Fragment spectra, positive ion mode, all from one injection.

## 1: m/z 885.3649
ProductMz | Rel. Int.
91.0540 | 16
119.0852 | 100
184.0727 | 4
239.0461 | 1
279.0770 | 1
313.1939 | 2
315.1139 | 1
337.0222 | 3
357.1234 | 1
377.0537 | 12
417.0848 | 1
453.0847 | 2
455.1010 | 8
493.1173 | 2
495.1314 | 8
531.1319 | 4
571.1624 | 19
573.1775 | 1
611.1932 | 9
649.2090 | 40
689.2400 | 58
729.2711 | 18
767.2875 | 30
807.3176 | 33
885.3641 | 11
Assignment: Ion C53H59O8P2+, likely [M+H]+ of C53H58O8P2; structure open. Estimated probability 0.74. RT 1850 s.
Assigned peaks: 885.3641 = precursor | 807.3176 = C47H53O8P2+ (C6H6 lost) | 729.2711 = C41H47O8P2+ (C12H12 lost) | 611.1932 = C32H37O8P2+ | 495.1314 = C23H29O8P2+ | 377.0537 = C14H19O8P2+ | 119.0852 = C9H11+ | 91.0540 = C7H7+
Structure candidates for C53H58O8P2 [M+H]+, most likely first: CC(C)(c1ccccc1)c1ccc(OP2(=O)OCC3(CO2)COP(=O)(Oc2ccc(C(C)(C)c4ccccc4)cc2C(C)(C)c2ccccc2)OC3)c(C(C)(C)c2ccccc2)c1: 41% | none of these: 59%

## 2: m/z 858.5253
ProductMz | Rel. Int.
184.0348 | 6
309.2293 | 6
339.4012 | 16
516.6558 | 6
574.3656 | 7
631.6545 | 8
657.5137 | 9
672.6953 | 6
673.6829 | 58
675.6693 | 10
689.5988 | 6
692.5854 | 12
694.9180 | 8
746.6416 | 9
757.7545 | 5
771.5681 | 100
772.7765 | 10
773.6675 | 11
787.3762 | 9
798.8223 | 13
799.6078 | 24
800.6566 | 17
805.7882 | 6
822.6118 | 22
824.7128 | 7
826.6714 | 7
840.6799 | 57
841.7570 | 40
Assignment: Tentative composition C46H78NNaO10P+. This scan alone may not settle the call. RT 2008 s.

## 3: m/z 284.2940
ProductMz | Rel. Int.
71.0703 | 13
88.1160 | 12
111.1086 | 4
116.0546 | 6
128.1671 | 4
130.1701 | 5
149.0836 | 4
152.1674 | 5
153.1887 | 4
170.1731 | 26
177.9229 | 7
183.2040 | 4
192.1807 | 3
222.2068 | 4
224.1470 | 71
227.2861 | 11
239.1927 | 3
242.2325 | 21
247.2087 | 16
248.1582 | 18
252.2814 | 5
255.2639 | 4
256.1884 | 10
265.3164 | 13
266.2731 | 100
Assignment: Tentative composition C18H38NO+. RT 1808 s.

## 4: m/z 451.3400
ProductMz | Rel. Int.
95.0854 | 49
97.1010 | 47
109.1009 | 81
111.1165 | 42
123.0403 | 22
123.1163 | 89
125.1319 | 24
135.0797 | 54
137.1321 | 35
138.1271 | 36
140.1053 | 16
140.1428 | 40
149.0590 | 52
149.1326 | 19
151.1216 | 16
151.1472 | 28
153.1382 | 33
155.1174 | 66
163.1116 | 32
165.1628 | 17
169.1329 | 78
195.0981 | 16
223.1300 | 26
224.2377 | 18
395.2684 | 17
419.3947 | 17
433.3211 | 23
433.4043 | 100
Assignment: By mass alone: 165.1628 C12H21+, 163.1116 C11H15O+, 153.1382 C9H17N2+, 151.1472 C11H19+, 149.1326 C11H17+, 140.1428 C9H18N+, 138.1271 C9H16N+, 137.1321 C10H17+, 125.1319 C9H17+, 123.1163 C9H15+, 111.1165 C8H15+, 109.1009 C8H13+, 97.1010 C7H13+, 95.0854 C7H11+. No formula scored well. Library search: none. RT 1936 s.

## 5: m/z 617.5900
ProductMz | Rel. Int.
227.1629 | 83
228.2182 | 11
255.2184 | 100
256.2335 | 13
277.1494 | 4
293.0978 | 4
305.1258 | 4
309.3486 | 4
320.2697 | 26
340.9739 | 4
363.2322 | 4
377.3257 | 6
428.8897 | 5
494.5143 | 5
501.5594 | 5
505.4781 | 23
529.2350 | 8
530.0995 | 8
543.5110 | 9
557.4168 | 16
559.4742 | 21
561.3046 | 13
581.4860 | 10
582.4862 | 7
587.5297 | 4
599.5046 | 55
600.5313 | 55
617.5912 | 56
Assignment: Tentative composition C38H78N2NaO2+. Another ion of the same compound would help confirm this. RT 2099 s.

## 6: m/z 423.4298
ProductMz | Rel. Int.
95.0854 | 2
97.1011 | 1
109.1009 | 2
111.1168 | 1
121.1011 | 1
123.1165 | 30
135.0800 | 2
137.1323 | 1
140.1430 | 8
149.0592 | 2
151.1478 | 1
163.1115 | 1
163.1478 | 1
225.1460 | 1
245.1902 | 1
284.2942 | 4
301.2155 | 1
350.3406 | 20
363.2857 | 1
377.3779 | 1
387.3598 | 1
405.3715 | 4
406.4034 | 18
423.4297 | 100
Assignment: [M+H]+ of C27H54N2O; a weak lead is N-(2,2,6,6-tetramethylpiperidin-4-yl)octadecanamide, CCCCCCCCCCCCCCCCCC(=O)NC1CC(C)(C)NC(C)(C)C1 or something close to it. Class: Fatty Acyls. Estimated probability 0.52. RT 1652 s.
Assigned peaks: 423.4297 = precursor | 406.4034 = C27H52NO+ (NH3 lost) | 350.3406 = C23H44NO+ (C4H11N lost) | 284.2942 = C18H38NO+ (C9H17N lost) | 151.1478 = C11H19+ | 140.1430 = C9H18N+ | 135.0800 = C9H11O+ | 123.1165 = C9H15+ | 109.1009 = C8H13+ | 95.0854 = C7H11+
Structure candidates for C27H54N2O [M+H]+, most likely first: N-(2,2,6,6-tetramethylpiperidin-4-yl)octadecanamide, CCCCCCCCCCCCCCCCCC(=O)NC1CC(C)(C)NC(C)(C)C1: 37% | none of these: 63%

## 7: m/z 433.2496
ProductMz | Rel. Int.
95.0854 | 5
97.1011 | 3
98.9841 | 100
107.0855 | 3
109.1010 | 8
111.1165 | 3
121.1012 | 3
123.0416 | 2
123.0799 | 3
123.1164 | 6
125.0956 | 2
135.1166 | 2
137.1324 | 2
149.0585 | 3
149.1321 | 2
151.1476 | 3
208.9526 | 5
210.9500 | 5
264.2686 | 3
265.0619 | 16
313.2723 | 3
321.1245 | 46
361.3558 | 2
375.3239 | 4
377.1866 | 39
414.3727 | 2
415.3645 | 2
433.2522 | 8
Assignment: Losses from the precursor: C4H8 to 377.1866. By mass alone: 123.1164 C9H15+, 109.1010 C8H13+. No formula scored well. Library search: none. RT 1886 s.

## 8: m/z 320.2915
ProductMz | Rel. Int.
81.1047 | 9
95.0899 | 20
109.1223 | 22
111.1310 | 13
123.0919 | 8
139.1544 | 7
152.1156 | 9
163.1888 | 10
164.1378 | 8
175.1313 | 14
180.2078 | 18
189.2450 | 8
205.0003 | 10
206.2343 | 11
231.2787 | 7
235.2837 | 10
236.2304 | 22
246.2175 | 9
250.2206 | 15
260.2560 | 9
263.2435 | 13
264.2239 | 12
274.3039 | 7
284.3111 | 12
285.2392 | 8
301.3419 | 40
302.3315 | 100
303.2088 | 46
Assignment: No formula scored well. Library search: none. RT 1843 s.

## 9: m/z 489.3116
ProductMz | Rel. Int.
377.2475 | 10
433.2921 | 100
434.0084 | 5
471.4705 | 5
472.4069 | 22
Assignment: Composition C29H46O4P+; not identified further. This scan alone may not settle the call. Much of the strong signal is not assigned to this ion. RT 1876 s.

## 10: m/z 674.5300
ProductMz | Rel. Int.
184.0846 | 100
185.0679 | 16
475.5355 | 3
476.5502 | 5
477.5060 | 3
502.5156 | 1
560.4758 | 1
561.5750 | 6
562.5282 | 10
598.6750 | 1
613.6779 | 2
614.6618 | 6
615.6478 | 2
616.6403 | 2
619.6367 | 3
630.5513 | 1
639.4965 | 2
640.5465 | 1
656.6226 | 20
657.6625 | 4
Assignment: Likely inorganic or metal-containing ion. Estimated probability 0.65. RT 2280 s.

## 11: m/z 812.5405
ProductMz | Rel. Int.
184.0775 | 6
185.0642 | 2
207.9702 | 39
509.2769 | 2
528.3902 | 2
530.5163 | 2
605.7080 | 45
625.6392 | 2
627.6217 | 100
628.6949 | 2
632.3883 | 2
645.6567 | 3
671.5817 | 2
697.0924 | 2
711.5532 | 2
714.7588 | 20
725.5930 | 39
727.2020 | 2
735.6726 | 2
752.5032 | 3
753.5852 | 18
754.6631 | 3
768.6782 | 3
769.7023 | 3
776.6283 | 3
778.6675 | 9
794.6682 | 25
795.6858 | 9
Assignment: Tentative composition C44H79NO10P+. Much of the strong signal is not assigned to this ion. RT 2082 s.

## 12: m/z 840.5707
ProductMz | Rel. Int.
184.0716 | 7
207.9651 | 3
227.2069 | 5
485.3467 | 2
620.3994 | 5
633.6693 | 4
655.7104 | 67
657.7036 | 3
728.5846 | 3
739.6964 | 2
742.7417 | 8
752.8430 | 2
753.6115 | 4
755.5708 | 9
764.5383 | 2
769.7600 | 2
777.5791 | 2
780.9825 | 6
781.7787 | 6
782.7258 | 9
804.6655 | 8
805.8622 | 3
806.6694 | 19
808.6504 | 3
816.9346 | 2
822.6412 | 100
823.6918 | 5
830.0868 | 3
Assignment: Tentative composition C46H83NO10P+. Much of the strong signal is not assigned to this ion. RT 2273 s.

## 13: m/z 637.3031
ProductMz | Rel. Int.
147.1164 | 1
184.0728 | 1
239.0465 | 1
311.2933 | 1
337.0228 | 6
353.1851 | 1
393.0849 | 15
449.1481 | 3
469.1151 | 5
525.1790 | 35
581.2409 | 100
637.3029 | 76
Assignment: Losses from the precursor: C4H8 to 581.2409. Tentative formulas, best first: C29H49O15+ (93% of fragment height). Top candidate: [M+H]+ of C29H48O15. Under C29H49O15+: fragments: 581.2409 C25H41O15+, 525.1790 C21H33O15+, 469.1151 C17H25O15+, 393.0849 C11H21O15+, 337.0228 C7H13O15+. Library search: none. RT 1752 s.

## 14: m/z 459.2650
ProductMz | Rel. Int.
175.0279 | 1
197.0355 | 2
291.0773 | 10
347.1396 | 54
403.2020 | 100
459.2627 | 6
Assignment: Tentative composition C27H40O4P+. Estimated probability 0.54. RT 1883 s.
Assigned peaks: 459.2627 = precursor | 403.2020 = C23H32O4P+ (C4H8 lost) | 347.1396 = C19H24O4P+ (C8H16 lost) | 291.0773 = C15H16O4P+ (C12H24 lost)

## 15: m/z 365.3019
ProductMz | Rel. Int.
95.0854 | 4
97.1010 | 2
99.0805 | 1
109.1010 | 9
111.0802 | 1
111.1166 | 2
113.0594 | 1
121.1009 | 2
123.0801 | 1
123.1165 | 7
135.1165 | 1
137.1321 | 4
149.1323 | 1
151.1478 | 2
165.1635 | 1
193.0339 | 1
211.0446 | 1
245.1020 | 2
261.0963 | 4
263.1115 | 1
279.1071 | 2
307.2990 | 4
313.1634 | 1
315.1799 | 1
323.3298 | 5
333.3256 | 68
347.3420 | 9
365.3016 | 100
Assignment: By mass alone: 137.1321 C10H17+, 123.1165 C9H15+, 109.1010 C8H13+, 95.0854 C7H11+. No formula scored well. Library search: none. RT 1776 s.

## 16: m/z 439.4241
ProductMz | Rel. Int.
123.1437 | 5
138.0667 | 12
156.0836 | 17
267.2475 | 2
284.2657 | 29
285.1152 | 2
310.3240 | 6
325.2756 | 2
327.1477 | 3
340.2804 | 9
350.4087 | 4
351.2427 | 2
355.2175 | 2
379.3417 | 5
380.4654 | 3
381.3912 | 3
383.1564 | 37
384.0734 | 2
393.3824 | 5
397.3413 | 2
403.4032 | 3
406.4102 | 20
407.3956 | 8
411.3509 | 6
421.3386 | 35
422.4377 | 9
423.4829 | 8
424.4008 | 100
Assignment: Composition C27H55N2O2+; not identified further. This scan alone may not settle the call. Much of the strong signal is not assigned to this ion. RT 2121 s.

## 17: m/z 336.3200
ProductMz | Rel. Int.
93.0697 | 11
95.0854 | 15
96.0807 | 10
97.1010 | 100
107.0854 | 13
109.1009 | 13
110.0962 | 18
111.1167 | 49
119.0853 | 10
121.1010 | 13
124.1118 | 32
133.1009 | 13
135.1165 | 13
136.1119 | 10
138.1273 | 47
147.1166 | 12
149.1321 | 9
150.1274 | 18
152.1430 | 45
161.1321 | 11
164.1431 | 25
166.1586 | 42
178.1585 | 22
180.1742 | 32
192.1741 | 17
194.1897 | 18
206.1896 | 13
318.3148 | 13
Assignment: By mass alone: 136.1119 C9H14N+, 135.1165 C10H15+, 133.1009 C10H13+, 124.1118 C8H14N+, 121.1010 C9H13+, 119.0853 C9H11+, 111.1167 C8H15+, 110.0962 C7H12N+, 109.1009 C8H13+, 107.0854 C8H11+, 97.1010 C7H13+, 96.0807 C6H10N+, 95.0854 C7H11+, 93.0697 C7H9+. No formula scored well. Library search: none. RT 1672 s.

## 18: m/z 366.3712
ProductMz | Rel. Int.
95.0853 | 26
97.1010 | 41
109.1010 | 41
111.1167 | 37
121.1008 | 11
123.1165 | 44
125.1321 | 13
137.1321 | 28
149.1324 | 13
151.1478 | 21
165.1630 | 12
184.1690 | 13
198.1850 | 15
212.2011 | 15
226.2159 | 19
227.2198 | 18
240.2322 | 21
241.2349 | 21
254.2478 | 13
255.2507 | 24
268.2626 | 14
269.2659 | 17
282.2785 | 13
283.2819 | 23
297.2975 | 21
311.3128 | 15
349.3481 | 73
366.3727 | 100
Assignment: Tentative composition C24H48NO+. Estimated probability 0.89. RT 1705 s.
Assigned peaks: 366.3727 = precursor | 282.2785 = C18H36NO+ (C6H12 lost) | 268.2626 = C17H34NO+ (C7H14 lost) | 254.2478 = C16H32NO+ (C8H16 lost) | 240.2322 = C15H30NO+ (C9H18 lost) | 226.2159 = C14H28NO+ (C10H20 lost) | 212.2011 = C13H26NO+ (C11H22 lost) | 198.1850 = C12H24NO+ (C12H24 lost) | 184.1690 = C11H22NO+ (C13H26 lost) | 165.1630 = C12H21+ | 151.1478 = C11H19+ | 149.1324 = C11H17+ | 137.1321 = C10H17+ | 125.1321 = C9H17+ | 123.1165 = C9H15+ | 121.1008 = C9H13+ | 111.1167 = C8H15+ | 109.1010 = C8H13+ | 97.1010 = C7H13+ | 95.0853 = C7H11+

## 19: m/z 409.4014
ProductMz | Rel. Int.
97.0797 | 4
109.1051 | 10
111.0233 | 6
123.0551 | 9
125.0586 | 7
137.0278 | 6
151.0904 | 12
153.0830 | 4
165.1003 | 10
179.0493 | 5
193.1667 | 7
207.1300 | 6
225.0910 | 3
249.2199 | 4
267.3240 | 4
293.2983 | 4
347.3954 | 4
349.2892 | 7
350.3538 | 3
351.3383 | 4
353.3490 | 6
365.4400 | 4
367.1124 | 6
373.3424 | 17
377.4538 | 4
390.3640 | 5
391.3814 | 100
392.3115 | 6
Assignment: Composition C27H53O2+; not identified further. This scan alone may not settle the call. Much of the strong signal is not assigned to this ion. RT 2106 s.

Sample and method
Source: Homo sapiens
Acquired on: LTQ Orbitrap Velos
Method: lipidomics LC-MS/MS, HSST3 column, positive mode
Time: 48 h
Material: primary lung fibroblasts
Treatment: mock infection (control)
Project: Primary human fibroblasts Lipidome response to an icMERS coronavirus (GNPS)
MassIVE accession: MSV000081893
